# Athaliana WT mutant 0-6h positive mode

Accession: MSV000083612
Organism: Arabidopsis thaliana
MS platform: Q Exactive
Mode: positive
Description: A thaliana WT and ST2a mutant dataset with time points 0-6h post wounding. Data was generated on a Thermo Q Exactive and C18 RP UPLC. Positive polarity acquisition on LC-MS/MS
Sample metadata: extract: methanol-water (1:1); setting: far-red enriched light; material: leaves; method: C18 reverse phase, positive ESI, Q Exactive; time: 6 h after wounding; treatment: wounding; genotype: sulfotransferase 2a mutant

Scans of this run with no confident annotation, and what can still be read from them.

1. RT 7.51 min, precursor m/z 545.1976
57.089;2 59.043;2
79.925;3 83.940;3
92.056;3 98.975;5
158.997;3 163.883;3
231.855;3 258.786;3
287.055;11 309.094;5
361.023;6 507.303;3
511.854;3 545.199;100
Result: Tentative composition C26H34NaO11+.

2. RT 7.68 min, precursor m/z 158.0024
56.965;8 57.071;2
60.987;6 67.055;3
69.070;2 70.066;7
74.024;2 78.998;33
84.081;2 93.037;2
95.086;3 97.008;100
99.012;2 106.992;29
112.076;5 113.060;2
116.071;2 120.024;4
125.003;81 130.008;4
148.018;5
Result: No formula scored well. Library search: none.

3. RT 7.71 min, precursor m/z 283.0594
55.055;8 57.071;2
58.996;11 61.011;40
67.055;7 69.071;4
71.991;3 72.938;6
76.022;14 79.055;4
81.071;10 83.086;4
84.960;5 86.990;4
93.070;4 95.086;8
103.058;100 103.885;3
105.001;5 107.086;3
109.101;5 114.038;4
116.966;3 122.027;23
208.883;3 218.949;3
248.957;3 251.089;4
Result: Fragments with one fitting formula: 95.086 C7H11+, 81.071 C6H9+, 67.055 C5H7+, 55.055 C4H7+. Formula candidates: C8H15N2O7S+ (score 0.13, explains 93%). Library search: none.

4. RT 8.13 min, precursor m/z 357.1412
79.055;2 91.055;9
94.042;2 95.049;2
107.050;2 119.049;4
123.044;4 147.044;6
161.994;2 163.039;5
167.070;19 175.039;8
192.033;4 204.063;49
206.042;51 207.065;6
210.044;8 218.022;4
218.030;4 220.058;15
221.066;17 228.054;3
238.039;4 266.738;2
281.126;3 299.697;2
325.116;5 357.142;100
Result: Fragments with one fitting formula: 91.055 C7H7+. No formula scored well. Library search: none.

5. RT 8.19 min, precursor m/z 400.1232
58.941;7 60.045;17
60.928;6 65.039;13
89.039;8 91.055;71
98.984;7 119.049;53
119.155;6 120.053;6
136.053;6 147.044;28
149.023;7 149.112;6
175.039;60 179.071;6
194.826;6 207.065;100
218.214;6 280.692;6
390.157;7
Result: C17H22NO10+; most likely C17H21NO10 as [M+H]+. No structure assigned. Confidence 0.85.
Assigned peaks: 60.045 C2H6NO+; 65.039 C5H5+; 89.039 C7H5+; 91.055 C7H7+; 119.049 C8H7O+; 147.044 C9H7O2+; 149.023 C8H5O3+; 175.039 C10H7O3+; 179.071 C10H11O3+; 207.065 C11H11O4+

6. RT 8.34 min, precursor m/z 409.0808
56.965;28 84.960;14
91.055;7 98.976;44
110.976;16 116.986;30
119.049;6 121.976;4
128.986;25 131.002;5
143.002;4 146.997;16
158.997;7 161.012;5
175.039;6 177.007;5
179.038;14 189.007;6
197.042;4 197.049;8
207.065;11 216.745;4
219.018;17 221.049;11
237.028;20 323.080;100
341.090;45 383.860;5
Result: Reads as calcium adduct ion (CaC17H21O9+). Confidence 0.78.

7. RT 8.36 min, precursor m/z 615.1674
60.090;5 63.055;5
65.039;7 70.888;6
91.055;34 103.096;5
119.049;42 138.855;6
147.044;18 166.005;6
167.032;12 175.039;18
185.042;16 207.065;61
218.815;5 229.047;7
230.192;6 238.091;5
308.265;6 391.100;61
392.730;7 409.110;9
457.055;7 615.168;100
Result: Tentatively COc1cc(C=CC(=O)OC2OC(CO)C(O)C(OC(=O)C=Cc3cc(OC)c(O)c(OC)c3)C2O)cc(OC)c1O or a related isomer (C28H32O14, [M+Na]+). Likely class: Cinnamic acids and derivatives. Confidence 0.52.
Structure candidates for C28H32O14 [M+Na]+, most likely first: Disinapoyl Hexoside, COc1cc(C=CC(=O)OC2OC(CO)C(O)C(O)C2OC(=O)C=Cc2cc(OC)c(O)c(OC)c2)cc(OC)c1O 0.30; COc1cc(C=CC(=O)OC2OC(CO)C(O)C(OC(=O)C=Cc3cc(OC)c(O)c(OC)c3)C2O)cc(OC)c1O 0.20; COc1cc(C=CC(=O)OCC2OC(OC(=O)C=Cc3cc(OC)c(O)c(OC)c3)C(O)C(O)C2O)cc(OC)c1O 0.03; not listed 0.47
Assigned peaks: 65.039 C5H5+; 91.055 C7H7+; 119.049 C8H7O+; 147.044 C9H7O2+; 167.032 C6H8NaO4+; 175.039 C10H7O3+; 185.042 C6H10NaO5+; 207.065 C11H11O4+; 229.047 C11H10NaO4+; 391.100 C17H20NaO9+; 615.168 precursor

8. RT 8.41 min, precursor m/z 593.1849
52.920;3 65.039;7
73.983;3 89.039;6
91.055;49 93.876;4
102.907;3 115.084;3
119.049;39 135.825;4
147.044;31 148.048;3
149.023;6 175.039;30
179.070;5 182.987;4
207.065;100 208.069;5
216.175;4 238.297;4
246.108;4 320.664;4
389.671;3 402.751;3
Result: [M+H]+ of C28H32O14; probably Disinapoyl Hexoside, COc1cc(C=CC(=O)OC2OC(CO)C(O)C(O)C2OC(=O)C=Cc2cc(OC)c(O)c(OC)c2)cc(OC)c1O or a near isomer. Likely class: Cinnamic acids and derivatives. Confidence 0.79.
Structure candidates for C28H32O14 [M+H]+, most likely first: Disinapoyl Hexoside, COc1cc(C=CC(=O)OC2OC(CO)C(O)C(O)C2OC(=O)C=Cc2cc(OC)c(O)c(OC)c2)cc(OC)c1O 0.29; COc1cc(C=CC(=O)OC2OC(CO)C(O)C(OC(=O)C=Cc3cc(OC)c(O)c(OC)c3)C2O)cc(OC)c1O 0.09; COc1cc(C=CC(=O)OCC2OC(OC(=O)C=Cc3cc(OC)c(O)c(OC)c3)C(O)C(O)C2O)cc(OC)c1O 0.07; COc1cc(C=CC(=O)C(O)(C(=O)C=Cc2cc(OC)c(O)c(OC)c2)C(O)C(O)C(O)C(O)C=O)cc(OC)c1O 0.03; not listed 0.52
Assigned peaks: 65.039 C5H5+; 89.039 C7H5+; 91.055 C7H7+; 119.049 C8H7O+; 147.044 C9H7O2+; 149.023 C8H5O3+; 175.039 C10H7O3+; 179.070 C10H11O3+; 207.065 C11H11O4+
